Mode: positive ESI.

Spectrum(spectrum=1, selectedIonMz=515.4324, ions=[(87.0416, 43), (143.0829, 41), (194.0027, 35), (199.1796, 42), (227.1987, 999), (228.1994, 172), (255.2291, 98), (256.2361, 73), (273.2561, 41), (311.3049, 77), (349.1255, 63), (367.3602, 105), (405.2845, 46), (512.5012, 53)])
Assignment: Best ion formula, uncertain: C30H59O6+. A better scan would help confirm this. (p = 0.78). RT = 557 s.
Peak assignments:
- 273.2561: C20H33+
- 255.2291: C16H31O2+
- 227.1987: C14H27O2+
- 143.0829: C11H11+
- 87.0416: C4H7O2+

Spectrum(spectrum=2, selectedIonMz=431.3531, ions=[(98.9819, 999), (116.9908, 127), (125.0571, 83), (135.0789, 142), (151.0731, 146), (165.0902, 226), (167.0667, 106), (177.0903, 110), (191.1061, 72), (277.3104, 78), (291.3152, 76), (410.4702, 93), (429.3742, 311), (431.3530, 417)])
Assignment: Best ion formula, uncertain: C28H47O3+. A better scan would help confirm this. Much of the strong signal is not assigned to this ion. RT = 554 s

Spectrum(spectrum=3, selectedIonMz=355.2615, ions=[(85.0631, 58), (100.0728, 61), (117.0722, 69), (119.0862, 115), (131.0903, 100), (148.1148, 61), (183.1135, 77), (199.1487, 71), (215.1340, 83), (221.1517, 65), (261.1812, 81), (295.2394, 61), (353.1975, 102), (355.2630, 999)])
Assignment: Best ion formula, uncertain: C24H35O2+. A better scan would help confirm this. RT = 566 s

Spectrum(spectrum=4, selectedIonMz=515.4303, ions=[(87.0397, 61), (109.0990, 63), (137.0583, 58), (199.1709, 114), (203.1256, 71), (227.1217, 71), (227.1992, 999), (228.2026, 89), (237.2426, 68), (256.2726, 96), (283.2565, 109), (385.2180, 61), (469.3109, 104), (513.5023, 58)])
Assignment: Best ion formula, uncertain: C30H59O6+. (p = 0.74). RT = 560 s.
Candidates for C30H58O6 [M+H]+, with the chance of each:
- 2-[2-(2-dodecanoyloxyethoxy)ethoxy]ethyl dodecanoate, CCCCCCCCCCCC(=O)OCCOCCOCCOC(=O)CCCCCCCCCCC (0.19)
- CCCCCC(CC)C(CC)C(=O)OCCOCCOCCOC(=O)C(CC)C(CC)CCCCC (0.03)
- other (0.78)
Peak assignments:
- 227.1992: C14H27O2+
- 203.1256: C10H19O4+
- 137.0583: C8H9O2+
- 109.0990: C8H13+

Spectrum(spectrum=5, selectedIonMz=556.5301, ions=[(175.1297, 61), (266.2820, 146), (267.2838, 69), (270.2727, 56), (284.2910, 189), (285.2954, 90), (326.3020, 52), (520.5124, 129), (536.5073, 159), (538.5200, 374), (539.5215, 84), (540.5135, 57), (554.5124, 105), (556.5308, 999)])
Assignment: C34H70NO4+; most likely C34H69NO4 as [M+H]+. No structure assigned. Class: Sphingolipids. (p = 0.92). RT = 561 s.
Peak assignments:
- 556.5308: C34H70NO4+ (precursor)
- 538.5200: C34H68NO3+
- 326.3020: C20H40NO2+
- 284.2910: C18H38NO+
- 266.2820: C18H36N+
- 175.1297: C9H19O3+

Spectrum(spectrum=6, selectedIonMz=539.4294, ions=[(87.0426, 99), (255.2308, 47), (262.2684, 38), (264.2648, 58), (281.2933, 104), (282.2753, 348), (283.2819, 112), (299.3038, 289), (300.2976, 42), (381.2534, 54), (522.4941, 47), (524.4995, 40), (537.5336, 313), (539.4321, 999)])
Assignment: Best ion formula, uncertain: C32H59O6+. The call may need more than this one scan. Much of the strong signal is not assigned to this ion. RT = 553 s

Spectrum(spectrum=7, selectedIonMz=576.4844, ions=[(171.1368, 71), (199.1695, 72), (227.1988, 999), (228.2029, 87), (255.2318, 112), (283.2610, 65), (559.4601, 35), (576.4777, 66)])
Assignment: Tentatively CCCCCCCCCCCC(=O)OCCOCCOCCOCCOC(=O)CCCCCCCCCCC or a related isomer (C32H62O7, [M+NH4]+). Class: Glycerolipids. (p = 0.65). RT = 554 s.
Candidates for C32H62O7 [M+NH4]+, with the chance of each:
- CCCCCCCCCCCC(=O)OCCOCCOCCOCCOC(=O)CCCCCCCCCCC (0.65)
- other (0.35)
Peak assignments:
- 576.4777: C32H66NO7+ (precursor)
- 283.2610: C18H35O2+
- 255.2318: C16H31O2+
- 227.1988: C14H27O2+
- 199.1695: C12H23O2+
- 171.1368: C10H19O2+

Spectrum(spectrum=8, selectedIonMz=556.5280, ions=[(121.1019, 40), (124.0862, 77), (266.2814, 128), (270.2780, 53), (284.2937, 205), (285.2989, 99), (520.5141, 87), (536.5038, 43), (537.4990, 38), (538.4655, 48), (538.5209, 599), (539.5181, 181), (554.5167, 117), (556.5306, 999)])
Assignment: Composition C34H70NO4+; not identified further. RT = 562 s

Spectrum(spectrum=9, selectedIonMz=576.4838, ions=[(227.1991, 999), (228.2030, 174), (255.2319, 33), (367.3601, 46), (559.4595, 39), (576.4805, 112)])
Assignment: Tentatively CCCCCCCCCCCC(=O)OCCOCCOCCOCCOC(=O)CCCCCCCCCCC or a related isomer (C32H62O7, [M+NH4]+). Class: Glycerolipids. (p = 0.66). RT = 552 s.
Candidates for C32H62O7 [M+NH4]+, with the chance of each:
- CCCCCCCCCCCC(=O)OCCOCCOCCOCCOC(=O)CCCCCCCCCCC (0.66)
- other (0.34)
Peak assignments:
- 576.4805: C32H66NO7+ (precursor)
- 227.1991: C14H27O2+

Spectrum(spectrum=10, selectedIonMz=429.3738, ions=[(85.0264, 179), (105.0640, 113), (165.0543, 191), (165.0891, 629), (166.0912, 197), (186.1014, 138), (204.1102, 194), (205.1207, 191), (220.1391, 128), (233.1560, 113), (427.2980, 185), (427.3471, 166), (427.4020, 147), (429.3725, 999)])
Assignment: Best ion formula, uncertain: C29H49O2+. RT = 558 s

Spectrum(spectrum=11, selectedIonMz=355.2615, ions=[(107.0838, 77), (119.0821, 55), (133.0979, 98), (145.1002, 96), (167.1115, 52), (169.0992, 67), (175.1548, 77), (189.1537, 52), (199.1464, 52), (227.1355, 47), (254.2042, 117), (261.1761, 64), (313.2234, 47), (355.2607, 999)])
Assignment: Composition C24H35O2+; not identified further. A better scan would help confirm this. RT = 566 s

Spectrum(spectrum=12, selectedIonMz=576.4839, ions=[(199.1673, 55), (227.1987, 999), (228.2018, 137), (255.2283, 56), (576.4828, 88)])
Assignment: Tentatively CCCCCCCCCCCC(=O)OCCOCCOCCOCCOC(=O)CCCCCCCCCCC or a related isomer (C32H62O7, [M+NH4]+). Class: Glycerolipids. (p = 0.66). RT = 553 s.
Candidates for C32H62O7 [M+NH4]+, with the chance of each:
- CCCCCCCCCCCC(=O)OCCOCCOCCOCCOC(=O)CCCCCCCCCCC (0.66)
- other (0.34)
Peak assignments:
- 576.4828: C32H66NO7+ (precursor)
- 255.2283: C16H31O2+
- 227.1987: C14H27O2+
- 199.1673: C12H23O2+

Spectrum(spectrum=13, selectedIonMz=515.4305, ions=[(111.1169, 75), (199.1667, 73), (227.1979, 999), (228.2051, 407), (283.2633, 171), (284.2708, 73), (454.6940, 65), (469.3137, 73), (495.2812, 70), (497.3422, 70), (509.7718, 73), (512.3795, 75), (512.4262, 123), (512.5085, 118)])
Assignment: Best ion formula, uncertain: C30H59O6+. (p = 0.79). RT = 559 s.
Candidates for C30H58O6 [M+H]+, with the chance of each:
- 2-[2-(2-dodecanoyloxyethoxy)ethoxy]ethyl dodecanoate, CCCCCCCCCCCC(=O)OCCOCCOCCOC(=O)CCCCCCCCCCC (0.22)
- CCCCC(CC)CC(CC)C(=O)OCCOCCOCCOC(=O)C(CC)CC(CC)CCCC (0.03)
- other (0.75)
Peak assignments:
- 283.2633: C18H35O2+
- 227.1979: C14H27O2+
- 199.1667: C12H23O2+
- 111.1169: C8H15+

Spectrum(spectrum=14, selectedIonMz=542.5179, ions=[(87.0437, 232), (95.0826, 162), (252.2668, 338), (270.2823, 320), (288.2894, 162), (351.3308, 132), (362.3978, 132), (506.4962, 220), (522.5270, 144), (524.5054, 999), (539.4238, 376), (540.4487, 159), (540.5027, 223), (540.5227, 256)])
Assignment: Best ion formula, uncertain: C33H68NO4+. RT = 549 s

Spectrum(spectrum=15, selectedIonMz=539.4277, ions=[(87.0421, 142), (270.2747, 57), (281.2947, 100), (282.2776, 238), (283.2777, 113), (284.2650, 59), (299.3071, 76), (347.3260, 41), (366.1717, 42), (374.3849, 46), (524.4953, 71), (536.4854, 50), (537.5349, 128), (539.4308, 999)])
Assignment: Best ion formula, uncertain: C32H59O6+. The call may need more than this one scan. RT = 552 s

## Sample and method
Sample origin: Homo sapiens
Acquired on: maXis impact HD
Preparation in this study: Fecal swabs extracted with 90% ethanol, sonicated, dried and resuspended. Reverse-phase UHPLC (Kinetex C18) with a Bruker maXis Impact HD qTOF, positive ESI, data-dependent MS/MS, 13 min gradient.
Extract: 90% ethanol-water
Material: stool (fecal swab)
Method: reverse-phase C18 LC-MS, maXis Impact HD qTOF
Project: American Gut Phase 1 - Metabolomics
Tags: human, stool, fecal, metabolome
Accession: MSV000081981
